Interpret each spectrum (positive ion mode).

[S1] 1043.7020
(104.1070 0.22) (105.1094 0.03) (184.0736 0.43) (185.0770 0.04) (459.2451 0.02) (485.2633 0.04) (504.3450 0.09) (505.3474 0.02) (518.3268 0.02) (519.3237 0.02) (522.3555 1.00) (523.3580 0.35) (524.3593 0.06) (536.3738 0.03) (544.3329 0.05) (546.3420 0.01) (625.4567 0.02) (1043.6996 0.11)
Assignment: Ion formula C52H105N2O14P2+; adduct and structure open. Some main peaks are unassigned, so the spectrum may be mixed. Observed at 3.8 min.

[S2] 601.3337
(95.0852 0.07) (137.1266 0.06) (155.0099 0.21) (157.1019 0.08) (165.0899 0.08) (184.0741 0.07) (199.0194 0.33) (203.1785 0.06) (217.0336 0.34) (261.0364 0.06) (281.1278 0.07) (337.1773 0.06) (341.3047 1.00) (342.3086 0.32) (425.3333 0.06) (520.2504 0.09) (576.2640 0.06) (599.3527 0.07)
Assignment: A weak lead: LPI 18:0, C27H53O12P, [M+H]+. Observed at 3.8 min.
Assigned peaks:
  95.0852: C7H11+
  155.0099: C3H8O5P+
  165.0899: C10H13O2+
  203.1785: C15H23+
  217.0336: C8H9O7+
  261.0364: C6H14O9P+
  281.1278: C15H22O3P+
  337.1773: C15H30O6P+
  341.3047: C21H41O3+

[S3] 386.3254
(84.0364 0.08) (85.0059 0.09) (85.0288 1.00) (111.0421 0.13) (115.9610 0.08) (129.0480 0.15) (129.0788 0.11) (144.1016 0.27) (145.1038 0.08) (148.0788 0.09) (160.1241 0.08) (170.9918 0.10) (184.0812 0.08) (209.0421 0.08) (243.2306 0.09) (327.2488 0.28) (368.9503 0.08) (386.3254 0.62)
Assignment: Ion formula probably C22H44NO4+. Observed at 4.0 min.
Assigned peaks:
  85.0288: C4H5O2+
  144.1016: C7H14NO2+
  243.2306: C15H31O2+
  386.3254: C22H44NO4+ precursor

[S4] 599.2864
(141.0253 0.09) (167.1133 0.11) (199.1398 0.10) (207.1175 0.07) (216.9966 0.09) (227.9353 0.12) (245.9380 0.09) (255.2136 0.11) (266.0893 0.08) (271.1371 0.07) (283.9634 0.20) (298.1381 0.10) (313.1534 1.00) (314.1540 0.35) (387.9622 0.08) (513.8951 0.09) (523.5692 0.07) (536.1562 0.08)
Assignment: Ion formula probably C34H39N4O6+. This scan alone may not settle the call. Observed at 4.1 min.
Assigned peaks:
  167.1133: C4H15N4O3+
  207.1175: C16H15+
  298.1381: C13H20N3O5+
  313.1534: C18H21N2O3+

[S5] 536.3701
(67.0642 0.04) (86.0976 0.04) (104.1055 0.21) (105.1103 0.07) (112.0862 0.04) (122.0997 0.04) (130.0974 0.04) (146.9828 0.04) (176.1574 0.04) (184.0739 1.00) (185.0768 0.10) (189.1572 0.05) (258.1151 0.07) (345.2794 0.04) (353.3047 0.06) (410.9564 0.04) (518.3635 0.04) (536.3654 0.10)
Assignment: A weak lead: LPC 19:1, C27H54NO7P, [M+H]+. Observed at 4.1 min.
Assigned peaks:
  184.0739: C5H15NO4P+
  353.3047: C22H41O3+
  536.3654: C27H55NO7P+ precursor

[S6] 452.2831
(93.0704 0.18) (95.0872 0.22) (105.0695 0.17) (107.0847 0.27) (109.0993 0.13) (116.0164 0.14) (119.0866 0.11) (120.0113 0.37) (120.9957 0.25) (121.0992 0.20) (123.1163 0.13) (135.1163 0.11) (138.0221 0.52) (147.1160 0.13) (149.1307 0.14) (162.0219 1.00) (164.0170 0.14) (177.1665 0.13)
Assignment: Tentatively CC(=O)NC(CS(=O)CC=C(C)CCC=C(C)CCC=C(C)CCC=C(C)C)C(=O)O (C25H41NO4S, [M+H]+). Observed at 4.1 min.
Candidates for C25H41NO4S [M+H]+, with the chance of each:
  CC(=O)NC(CS(=O)CC=C(C)CCC=C(C)CCC=C(C)CCC=C(C)C)C(=O)O: 55%
  something else: 45%
Assigned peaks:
  93.0704: C7H9+
  105.0695: C8H9+
  107.0847: C8H11+
  116.0164: C4H6NOS+
  120.0113: C3H6NO2S+
  120.9957: C3H5O3S+
  123.1163: C9H15+
  135.1163: C10H15+
  138.0221: C3H8NO3S+
  147.1160: C11H15+
  162.0219: C5H8NO3S+
  164.0170: C8H6NOS+

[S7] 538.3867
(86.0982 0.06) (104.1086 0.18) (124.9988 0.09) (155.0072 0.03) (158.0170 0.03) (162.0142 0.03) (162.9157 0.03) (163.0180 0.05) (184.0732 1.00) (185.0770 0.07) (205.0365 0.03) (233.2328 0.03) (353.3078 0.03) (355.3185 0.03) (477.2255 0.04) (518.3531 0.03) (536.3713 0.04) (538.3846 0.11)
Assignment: Likely formula C27H56NO7P ([M+H]+, ion C27H57NO7P+). This scan alone may not settle the call. Observed at 4.1 min.
Assigned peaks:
  124.9988: C2H6O4P+
  184.0732: C5H15NO4P+
  538.3846: C27H57NO7P+ precursor

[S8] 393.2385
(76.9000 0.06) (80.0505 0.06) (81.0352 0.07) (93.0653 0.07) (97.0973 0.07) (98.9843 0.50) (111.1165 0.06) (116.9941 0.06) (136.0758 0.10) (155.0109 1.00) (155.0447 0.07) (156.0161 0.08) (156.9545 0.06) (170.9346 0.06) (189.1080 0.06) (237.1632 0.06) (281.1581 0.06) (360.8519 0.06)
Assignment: Likely formula C19H37O6P ([M+H]+, ion C19H38O6P+). Observed at 4.2 min.
Candidates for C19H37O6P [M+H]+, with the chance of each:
  CPA(16:0/0:0), CCCCCCCCCCCCCCCC(=O)OCC1COP(=O)(O)O1: 44%
  something else: 56%
Assigned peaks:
  98.9843: H4O4P+
  111.1165: C8H15+
  155.0109: C3H8O5P+

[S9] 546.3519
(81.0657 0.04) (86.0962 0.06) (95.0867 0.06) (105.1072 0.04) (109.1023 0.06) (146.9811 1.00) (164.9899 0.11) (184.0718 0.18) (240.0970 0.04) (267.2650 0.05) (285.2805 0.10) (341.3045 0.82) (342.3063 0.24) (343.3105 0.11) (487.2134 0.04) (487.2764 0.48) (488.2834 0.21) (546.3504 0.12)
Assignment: Likely the lipid LPC 18:0 (C26H54NO7P, [M+Na]+). Observed at 4.2 min.
Assigned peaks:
  86.0962: C5H12N+
  146.9811: C2H5NaO4P+
  341.3045: C21H41O3+
  487.2764: C23H45NaO7P+ loss of C3H9N
  546.3504: C26H54NNaO7P+ precursor

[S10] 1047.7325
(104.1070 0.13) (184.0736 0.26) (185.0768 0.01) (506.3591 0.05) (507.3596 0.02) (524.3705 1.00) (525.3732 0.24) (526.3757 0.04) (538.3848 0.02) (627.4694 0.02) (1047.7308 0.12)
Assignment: Ion formula C52H109N2O14P2+; adduct and structure open. Some main peaks are unassigned, so the spectrum may be mixed. Observed at 4.3 min.

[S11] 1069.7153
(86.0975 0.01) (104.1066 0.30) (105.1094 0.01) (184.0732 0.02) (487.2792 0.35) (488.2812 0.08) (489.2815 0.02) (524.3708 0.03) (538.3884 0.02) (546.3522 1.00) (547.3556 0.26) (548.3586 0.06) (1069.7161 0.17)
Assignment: Ion formula C52H108N2NaO14P2+; adduct and structure open. Some main peaks are unassigned, so the spectrum may be mixed. Observed at 4.3 min.

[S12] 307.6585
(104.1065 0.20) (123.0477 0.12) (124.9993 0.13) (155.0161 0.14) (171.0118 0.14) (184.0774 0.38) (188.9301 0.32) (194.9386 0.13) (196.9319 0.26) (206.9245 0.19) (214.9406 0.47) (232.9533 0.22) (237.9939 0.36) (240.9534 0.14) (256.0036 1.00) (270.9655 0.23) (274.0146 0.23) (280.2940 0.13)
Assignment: Low-mass fragments fit 104.1065 C5H14NO+. No formula scored well. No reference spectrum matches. Observed at 4.4 min.

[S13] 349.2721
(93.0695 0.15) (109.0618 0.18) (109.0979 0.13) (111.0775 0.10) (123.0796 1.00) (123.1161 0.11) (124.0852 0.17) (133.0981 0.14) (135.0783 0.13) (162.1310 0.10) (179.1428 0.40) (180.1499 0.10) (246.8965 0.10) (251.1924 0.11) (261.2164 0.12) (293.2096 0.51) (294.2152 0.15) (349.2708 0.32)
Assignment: Ion formula probably C22H37O3+. Observed at 4.6 min.
Candidates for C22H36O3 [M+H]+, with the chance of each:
  CCCC=Cc1oc(CCCCCCCCCCC(=O)O)c(C)c1C: 5%
  12,15-Epoxy-13,14-dimethyleicosa-10,12,14-trienoic acid, CCCCCc1oc(C=CCCCCCCCCC(=O)O)c(C)c1C: 4%
  something else: 91%
Assigned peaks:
  93.0695: C7H9+
  123.0796: C8H11O+
  123.1161: C9H15+
  179.1428: C12H19O+
  293.2096: C18H29O3+ loss of C4H8
  349.2708: C22H37O3+ precursor

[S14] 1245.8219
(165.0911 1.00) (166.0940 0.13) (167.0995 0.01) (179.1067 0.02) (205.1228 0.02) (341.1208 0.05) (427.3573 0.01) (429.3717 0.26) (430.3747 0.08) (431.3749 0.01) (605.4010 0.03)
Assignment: Ion formula probably C70H117O18+. Observed at 4.7 min.
Assigned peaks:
  165.0911: C10H13O2+
  341.1208: C16H21O8+
  429.3717: C29H49O2+

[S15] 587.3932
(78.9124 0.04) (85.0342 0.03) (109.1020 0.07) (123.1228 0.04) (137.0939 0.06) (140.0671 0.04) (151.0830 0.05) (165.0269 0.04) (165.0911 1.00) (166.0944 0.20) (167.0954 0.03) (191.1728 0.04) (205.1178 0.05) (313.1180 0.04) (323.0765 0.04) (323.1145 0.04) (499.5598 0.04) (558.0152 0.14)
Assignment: Ion formula probably C35H55O7+. Observed at 4.7 min.
Assigned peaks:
  165.0911: C10H13O2+

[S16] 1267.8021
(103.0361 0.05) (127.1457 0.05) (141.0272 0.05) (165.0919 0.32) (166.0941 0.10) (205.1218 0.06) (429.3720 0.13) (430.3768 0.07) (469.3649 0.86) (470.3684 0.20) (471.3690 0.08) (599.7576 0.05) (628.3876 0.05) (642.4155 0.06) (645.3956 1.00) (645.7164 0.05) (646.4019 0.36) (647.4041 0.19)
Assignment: Ion formula C70H116NaO18+; adduct and structure open. Some main peaks are unassigned, so the spectrum may be mixed. Observed at 4.7 min.

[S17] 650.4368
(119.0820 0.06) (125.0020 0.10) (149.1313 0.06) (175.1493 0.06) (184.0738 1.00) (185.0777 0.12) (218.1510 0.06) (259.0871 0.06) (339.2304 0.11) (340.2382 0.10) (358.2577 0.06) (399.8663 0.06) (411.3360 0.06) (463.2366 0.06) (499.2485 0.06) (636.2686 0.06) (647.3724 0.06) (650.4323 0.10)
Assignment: Likely formula C33H64NO9P ([M+H]+, ion C33H65NO9P+). Observed at 4.9 min.
Assigned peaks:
  149.1313: C11H17+
  184.0738: C5H15NO4P+
  358.2577: C19H36NO5+
  650.4323: C33H65NO9P+ precursor

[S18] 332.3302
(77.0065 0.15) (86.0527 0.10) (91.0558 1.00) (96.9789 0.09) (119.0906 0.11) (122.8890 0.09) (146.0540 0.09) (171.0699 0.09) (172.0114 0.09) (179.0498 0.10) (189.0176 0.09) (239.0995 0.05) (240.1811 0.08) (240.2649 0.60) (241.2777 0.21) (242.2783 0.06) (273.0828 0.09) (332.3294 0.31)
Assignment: Ion formula C23H42N+; adduct and structure open. This scan alone may not settle the call. Some main peaks are unassigned, so the spectrum may be mixed. Observed at 5.0 min.

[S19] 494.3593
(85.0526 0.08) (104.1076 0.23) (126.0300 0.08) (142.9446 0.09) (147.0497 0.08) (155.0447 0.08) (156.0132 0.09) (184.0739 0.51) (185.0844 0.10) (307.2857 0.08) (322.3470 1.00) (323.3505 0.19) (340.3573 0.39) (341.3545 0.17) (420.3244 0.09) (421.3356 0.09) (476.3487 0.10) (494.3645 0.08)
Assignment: Likely the lipid LPE O-20:1 (C25H52NO6P, [M+H]+). Observed at 5.4 min.
Assigned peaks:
  104.1076: C5H14NO+
  184.0739: C5H15NO4P+
  322.3470: C22H44N+
  340.3573: C22H46NO+
  420.3244: C22H47NO4P+ loss of C3H6O2
  476.3487: C25H51NO5P+ loss of H2O
  494.3645: C25H53NO6P+ precursor

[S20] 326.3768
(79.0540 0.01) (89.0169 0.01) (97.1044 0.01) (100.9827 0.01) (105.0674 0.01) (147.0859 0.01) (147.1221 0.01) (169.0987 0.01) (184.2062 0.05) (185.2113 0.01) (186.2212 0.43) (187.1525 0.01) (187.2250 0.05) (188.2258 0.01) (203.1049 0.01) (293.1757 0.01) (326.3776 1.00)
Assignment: Tentatively Didecyl-dimethylammonium, CCCCCCCCCC[N+](C)(C)CCCCCCCCCC or a related isomer (C22H48N, [M]+). This scan alone may not settle the call. Observed at 5.6 min.
Candidates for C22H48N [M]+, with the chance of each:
  Didecyl-dimethylammonium, CCCCCCCCCC[N+](C)(C)CCCCCCCCCC: 54%
  decyl-dimethyl-(8-methylnonyl)azanium, CCCCCCCCCC[N+](C)(C)CCCCCCCC(C)C: 3%
  something else: 43%
Assigned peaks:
  184.2062: C12H26N+
  186.2212: C12H28N+
  326.3776: C22H48N+ precursor

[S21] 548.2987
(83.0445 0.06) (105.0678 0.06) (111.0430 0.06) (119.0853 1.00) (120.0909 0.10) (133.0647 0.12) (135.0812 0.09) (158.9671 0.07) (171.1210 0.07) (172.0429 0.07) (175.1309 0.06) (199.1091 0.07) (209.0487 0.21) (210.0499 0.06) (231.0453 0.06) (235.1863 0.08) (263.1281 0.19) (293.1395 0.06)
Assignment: Low-mass fragments fit 135.0812 C9H11O+, 119.0853 C9H11+. No formula scored well. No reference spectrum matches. Observed at 5.8 min.

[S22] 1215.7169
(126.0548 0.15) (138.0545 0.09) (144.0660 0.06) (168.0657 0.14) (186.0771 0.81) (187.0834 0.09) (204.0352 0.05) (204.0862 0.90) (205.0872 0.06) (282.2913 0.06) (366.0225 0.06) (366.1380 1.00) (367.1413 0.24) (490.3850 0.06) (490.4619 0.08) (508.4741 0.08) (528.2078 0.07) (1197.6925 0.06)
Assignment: Low-mass fragments fit 168.0657 C8H10NO3+, 144.0660 C6H10NO3+. No formula scored well. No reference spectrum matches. Observed at 5.9 min.

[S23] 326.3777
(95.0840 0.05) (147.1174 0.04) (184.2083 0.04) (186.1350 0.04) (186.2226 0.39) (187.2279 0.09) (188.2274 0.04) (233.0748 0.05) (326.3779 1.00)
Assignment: Ion formula C22H48N+; adduct and structure open. This scan alone may not settle the call. Observed at 6.0 min.

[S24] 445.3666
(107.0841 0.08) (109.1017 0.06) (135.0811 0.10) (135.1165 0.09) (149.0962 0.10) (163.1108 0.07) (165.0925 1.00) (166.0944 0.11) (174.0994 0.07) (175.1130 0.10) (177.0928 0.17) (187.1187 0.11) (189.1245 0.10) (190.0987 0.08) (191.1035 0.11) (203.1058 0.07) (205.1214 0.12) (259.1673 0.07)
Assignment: Ion formula C29H49O3+; adduct and structure open. Observed at 6.1 min.

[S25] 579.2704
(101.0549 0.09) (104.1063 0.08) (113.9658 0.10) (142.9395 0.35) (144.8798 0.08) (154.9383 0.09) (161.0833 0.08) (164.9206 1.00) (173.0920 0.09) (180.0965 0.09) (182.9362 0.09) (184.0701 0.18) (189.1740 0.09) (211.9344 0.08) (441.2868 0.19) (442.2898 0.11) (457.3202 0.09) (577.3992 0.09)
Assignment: Low-mass fragments fit 104.1063 C5H14NO+. No formula scored well. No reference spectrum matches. Observed at 6.3 min.

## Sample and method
Organism: Mus musculus
Mass spectrometer: impact
Genotype: ApoE knockout
Material: feces
Study: ApoE-Knockout Mice Hypoxia Antibiotics
